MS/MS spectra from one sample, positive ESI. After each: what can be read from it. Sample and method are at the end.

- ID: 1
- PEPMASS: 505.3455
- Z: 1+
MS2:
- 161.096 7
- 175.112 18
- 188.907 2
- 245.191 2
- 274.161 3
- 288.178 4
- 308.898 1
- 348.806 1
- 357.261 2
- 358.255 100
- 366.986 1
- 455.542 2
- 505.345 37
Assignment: Ranked ion formulas (unconfirmed): C29H49N2O3S+ (score 0.12, explains 65%). Eluted at 291 s.

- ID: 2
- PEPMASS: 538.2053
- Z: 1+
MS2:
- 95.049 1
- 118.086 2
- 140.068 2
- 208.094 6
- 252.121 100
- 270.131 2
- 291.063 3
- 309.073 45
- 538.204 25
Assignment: [M+Na]+ of C27H33NO9; a weak lead is Actinoflavoside, CC(O)C(C)C(=O)NC1CC(Oc2cc(CO)c3c(c2O)OC(c2ccccc2)CC3=O)OC(C)C1O or something close to it. Likely class: Flavonoids. Confidence 0.52. Eluted at 299 s.
Assigned peaks: 208.094: C9H15NNaO3+; 252.121: C11H19NNaO4+; 309.073: C16H14NaO5+; 538.204: C27H33NNaO9+ precursor
Possible structures for C27H33NO9 [M+Na]+ (probability): Actinoflavoside, CC(O)C(C)C(=O)NC1CC(Oc2cc(CO)c3c(c2O)OC(c2ccccc2)CC3=O)OC(C)C1O: 45%; something else: 55%

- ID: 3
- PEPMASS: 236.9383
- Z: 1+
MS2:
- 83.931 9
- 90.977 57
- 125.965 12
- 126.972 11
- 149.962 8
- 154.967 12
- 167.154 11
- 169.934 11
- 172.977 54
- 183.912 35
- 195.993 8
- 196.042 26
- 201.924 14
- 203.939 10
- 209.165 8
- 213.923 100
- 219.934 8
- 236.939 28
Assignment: Reads as inorganic or metal-containing ion. Confidence 0.80. Eluted at 275 s.

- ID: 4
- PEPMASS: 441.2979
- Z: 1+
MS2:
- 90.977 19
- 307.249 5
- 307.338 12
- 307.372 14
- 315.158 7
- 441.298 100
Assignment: Ion formula probably C26H42NaO4+. Eluted at 293 s.

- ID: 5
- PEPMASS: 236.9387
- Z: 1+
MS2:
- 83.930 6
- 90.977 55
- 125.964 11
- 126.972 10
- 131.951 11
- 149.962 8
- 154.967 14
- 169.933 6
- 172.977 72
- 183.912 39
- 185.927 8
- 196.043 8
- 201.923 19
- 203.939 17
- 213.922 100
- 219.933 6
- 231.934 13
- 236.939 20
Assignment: Reads as inorganic or metal-containing ion. Confidence 0.80. Eluted at 280 s.

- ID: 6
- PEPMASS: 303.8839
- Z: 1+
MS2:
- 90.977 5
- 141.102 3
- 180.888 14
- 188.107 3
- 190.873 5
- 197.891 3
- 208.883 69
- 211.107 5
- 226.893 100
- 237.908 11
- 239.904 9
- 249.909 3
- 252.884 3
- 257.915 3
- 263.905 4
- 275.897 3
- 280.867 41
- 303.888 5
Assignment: Reads as inorganic or metal-containing ion. Confidence 0.80. Eluted at 273 s.

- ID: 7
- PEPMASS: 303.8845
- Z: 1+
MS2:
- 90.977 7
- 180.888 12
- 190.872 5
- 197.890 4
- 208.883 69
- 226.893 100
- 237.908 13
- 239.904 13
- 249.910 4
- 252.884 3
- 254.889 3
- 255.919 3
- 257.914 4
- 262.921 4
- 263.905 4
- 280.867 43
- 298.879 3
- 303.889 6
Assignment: Reads as inorganic or metal-containing ion. Confidence 0.80. Eluted at 289 s.

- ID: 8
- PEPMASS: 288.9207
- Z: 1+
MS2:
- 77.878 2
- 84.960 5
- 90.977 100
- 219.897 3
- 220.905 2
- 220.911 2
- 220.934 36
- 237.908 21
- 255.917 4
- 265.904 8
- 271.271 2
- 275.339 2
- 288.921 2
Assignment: Reads as inorganic or metal-containing ion. Confidence 0.80. Eluted at 271 s.

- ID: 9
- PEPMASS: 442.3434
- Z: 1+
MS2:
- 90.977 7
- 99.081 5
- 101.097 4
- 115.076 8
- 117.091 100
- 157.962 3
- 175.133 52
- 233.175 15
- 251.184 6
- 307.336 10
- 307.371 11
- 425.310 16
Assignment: Low-mass fragments fit 117.091 C6H13O2+, 115.076 C6H11O2+. Eluted at 300 s.

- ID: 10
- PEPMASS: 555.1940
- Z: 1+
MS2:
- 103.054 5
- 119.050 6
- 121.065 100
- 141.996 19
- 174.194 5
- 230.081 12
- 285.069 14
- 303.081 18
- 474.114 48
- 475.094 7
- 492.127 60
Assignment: Low-mass fragments fit 121.065 C8H9O+, 103.054 C8H7+. Eluted at 281 s.

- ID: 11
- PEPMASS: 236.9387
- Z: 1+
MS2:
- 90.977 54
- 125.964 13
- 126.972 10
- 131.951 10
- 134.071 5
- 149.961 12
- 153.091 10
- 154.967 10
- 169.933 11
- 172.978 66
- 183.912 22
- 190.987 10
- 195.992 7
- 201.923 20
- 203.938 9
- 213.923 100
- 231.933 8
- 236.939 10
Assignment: Reads as inorganic or metal-containing ion. Confidence 0.80. Eluted at 290 s.

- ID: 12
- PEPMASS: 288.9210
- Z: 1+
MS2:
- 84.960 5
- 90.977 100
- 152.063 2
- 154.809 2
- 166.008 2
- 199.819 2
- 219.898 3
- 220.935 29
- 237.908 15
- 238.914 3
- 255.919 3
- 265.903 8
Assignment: Reads as inorganic or metal-containing ion. Confidence 0.80. Eluted at 297 s.

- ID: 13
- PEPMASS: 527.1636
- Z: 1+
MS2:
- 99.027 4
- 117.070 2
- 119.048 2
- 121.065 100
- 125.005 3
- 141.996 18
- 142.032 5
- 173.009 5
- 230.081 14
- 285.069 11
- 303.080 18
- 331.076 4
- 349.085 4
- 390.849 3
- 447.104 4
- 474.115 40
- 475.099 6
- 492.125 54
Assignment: Neutral losses: H2O + NH3 to 492.125. Low-mass fragments fit 121.065 C8H9O+. Eluted at 276 s.

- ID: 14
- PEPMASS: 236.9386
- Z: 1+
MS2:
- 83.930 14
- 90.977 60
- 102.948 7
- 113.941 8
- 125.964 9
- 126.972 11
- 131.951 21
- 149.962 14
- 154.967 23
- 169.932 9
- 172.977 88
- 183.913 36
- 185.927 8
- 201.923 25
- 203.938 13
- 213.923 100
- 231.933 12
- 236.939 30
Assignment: Reads as inorganic or metal-containing ion. Confidence 0.80. Eluted at 295 s.

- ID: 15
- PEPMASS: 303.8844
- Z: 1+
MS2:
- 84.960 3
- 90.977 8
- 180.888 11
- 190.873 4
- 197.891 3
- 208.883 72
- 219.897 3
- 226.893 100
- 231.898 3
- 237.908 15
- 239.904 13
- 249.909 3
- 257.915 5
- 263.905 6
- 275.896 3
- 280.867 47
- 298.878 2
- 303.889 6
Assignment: Reads as inorganic or metal-containing ion. Confidence 0.80. Eluted at 294 s.

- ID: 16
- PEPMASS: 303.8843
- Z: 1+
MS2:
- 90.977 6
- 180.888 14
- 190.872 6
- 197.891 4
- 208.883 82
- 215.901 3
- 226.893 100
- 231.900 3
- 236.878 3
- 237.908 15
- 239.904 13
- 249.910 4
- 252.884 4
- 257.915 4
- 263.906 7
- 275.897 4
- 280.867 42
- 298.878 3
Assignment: Reads as inorganic or metal-containing ion. Confidence 0.80. Eluted at 284 s.

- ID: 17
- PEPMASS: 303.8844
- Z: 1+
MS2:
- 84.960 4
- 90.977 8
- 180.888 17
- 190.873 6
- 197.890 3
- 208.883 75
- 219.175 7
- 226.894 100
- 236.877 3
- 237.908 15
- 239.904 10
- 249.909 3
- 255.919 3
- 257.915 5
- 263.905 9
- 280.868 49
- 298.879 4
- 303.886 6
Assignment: Reads as inorganic or metal-containing ion. Confidence 0.80. Eluted at 299 s.

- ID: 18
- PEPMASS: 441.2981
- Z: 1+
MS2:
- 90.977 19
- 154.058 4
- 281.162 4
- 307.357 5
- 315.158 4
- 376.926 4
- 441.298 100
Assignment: Ion formula probably C26H42NaO4+. A better scan would help confirm this. Eluted at 278 s.

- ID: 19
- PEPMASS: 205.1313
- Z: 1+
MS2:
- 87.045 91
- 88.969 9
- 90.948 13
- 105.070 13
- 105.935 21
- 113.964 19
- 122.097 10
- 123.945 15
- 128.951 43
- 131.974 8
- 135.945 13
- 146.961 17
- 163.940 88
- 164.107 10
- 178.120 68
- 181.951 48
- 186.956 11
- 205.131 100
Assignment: Reads as inorganic or metal-containing ion. A better scan would help confirm this. Confidence 0.78. Eluted at 276 s.

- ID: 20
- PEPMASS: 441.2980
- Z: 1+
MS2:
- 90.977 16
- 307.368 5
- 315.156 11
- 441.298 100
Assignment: Ion formula probably C26H42NaO4+. Eluted at 283 s.

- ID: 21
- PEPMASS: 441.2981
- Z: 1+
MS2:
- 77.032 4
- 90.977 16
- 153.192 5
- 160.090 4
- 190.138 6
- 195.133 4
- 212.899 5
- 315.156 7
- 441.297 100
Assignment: Ion formula probably C26H42NaO4+. A better scan would help confirm this. Eluted at 298 s.

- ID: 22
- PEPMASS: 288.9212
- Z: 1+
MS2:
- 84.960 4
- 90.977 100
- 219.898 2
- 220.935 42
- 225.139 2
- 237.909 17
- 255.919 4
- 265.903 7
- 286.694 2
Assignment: Reads as inorganic or metal-containing ion. Confidence 0.80. Eluted at 292 s.

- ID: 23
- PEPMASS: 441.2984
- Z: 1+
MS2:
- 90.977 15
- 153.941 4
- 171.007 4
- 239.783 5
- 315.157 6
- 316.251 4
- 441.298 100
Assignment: Ion formula probably C26H42NaO4+. A better scan would help confirm this. Eluted at 272 s.

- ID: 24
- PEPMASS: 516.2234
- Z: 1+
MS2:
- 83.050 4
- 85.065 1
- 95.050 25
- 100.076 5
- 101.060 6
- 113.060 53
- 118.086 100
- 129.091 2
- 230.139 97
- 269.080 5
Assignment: [M+H]+ of C27H33NO9; a weak lead is Actinoflavoside, CC(O)C(C)C(=O)NC1CC(Oc2cc(CO)c3c(c2O)OC(c2ccccc2)CC3=O)OC(C)C1O or something close to it. Confidence 0.51. Eluted at 293 s.
Assigned peaks: 95.050: C6H7O+; 100.076: C5H10NO+; 101.060: C5H9O2+; 113.060: C6H9O2+; 118.086: C5H12NO2+; 230.139: C11H20NO4+; 269.080: C16H13O4+
Possible structures for C27H33NO9 [M+H]+ (probability): Actinoflavoside, CC(O)C(C)C(=O)NC1CC(Oc2cc(CO)c3c(c2O)OC(c2ccccc2)CC3=O)OC(C)C1O: 33%; something else: 67%

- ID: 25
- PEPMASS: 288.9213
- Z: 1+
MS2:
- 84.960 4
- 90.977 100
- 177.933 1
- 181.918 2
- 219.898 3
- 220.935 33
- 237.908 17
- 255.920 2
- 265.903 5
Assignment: Reads as inorganic or metal-containing ion. Confidence 0.80. Eluted at 276 s.

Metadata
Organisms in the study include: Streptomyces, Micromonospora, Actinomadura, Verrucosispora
Mass spectrometer: Q Exactive
This injection: method: Q Exactive, C18, positive mode; strain: PTE-054; material: bacterial culture crude extract; time: 7 days; extract: ethyl acetate; medium: medium A1
Title: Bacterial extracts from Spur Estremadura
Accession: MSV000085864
